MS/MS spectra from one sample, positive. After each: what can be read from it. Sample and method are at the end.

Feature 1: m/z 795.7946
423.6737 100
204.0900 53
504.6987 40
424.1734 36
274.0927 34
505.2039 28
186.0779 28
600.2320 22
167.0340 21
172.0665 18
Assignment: No confident match or formula. Eluted at 1.1 min.

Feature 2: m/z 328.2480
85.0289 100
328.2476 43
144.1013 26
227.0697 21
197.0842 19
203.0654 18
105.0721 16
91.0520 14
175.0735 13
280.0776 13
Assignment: Ion formula probably C18H34NO4+. Some main peaks are unassigned, so the spectrum may be mixed. Eluted at 2.5 min.

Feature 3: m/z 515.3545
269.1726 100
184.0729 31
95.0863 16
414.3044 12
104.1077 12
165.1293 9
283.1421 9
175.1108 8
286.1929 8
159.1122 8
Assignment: By mass alone: 104.1077 C5H14NO+, 95.0863 C7H11+. Eluted at 2.9 min.

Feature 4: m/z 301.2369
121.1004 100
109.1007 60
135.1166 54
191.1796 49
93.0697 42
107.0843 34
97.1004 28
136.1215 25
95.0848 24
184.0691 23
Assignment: Tentatively the lipid MG 14:1 (C17H32O4, [M+H]+). Confidence 0.53. Eluted at 3.8 min.
Peaks: 191.1796 = C14H23+ | 135.1166 = C10H15+ | 121.1004 = C9H13+ | 109.1007 = C8H13+ | 107.0843 = C8H11+ | 97.1004 = C7H13+ | 95.0848 = C7H11+ | 93.0697 = C7H9+

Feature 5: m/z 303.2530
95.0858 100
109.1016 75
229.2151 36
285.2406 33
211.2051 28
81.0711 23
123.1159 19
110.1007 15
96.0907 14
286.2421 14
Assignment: C17H35O4+; most likely C17H34O4 as [M+H]+. No structure assigned. Confidence 0.94. Eluted at 4.4 min.
Peaks: 285.2406 = C17H33O3+ loss of H2O | 229.2151 = C14H29O2+ loss of C3H6O2 | 211.2051 = C14H27O+ loss of C3H8O3 | 123.1159 = C9H15+ | 109.1016 = C8H13+ | 95.0858 = C7H11+ | 81.0711 = C6H9+

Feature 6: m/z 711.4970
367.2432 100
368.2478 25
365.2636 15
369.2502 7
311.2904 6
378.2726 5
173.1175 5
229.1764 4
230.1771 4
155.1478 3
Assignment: Ion formula probably C38H73NaO8P+. Another ion of the same compound would help confirm this. Eluted at 5.2 min.

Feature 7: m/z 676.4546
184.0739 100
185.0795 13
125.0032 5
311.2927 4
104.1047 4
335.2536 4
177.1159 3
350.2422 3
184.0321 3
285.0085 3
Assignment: C35H67NO9P+; most likely C35H66NO9P as [M+H]+. No structure assigned. Confidence 0.79. Eluted at 5.2 min.
Peaks: 311.2927 = C20H39O2+ | 184.0739 = C5H15NO4P+

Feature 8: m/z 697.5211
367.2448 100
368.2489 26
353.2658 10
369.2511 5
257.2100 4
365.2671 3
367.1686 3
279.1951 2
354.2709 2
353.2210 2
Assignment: Ion formula probably C37H75N2NaO6P+. Another ion of the same compound would help confirm this. Eluted at 5.3 min.

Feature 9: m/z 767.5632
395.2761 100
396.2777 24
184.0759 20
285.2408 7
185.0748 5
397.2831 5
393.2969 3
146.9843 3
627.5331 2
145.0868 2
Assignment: Ion formula probably C42H80NaO10+. Confidence 0.74. Eluted at 6.1 min.
Peaks: 285.2408 = C17H33O3+

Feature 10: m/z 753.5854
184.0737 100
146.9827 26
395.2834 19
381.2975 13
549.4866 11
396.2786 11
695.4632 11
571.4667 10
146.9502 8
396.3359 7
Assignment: Ion formula probably C43H82N2O6P+. Confidence 0.59. Eluted at 6.2 min.
Peaks: 184.0737 = C5H15NO4P+ | 146.9827 = C4H4O4P+

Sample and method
Source: Mus musculus
Mass spectrometer: impact
Study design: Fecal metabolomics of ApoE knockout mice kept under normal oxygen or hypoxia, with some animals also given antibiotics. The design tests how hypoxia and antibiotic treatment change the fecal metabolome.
Genotype: ApoE knockout
Material: feces
Dataset: ApoE-Knockout Mice Hypoxia Antibiotics
Keywords: Fecal, Mouse, Hypoxia
Repository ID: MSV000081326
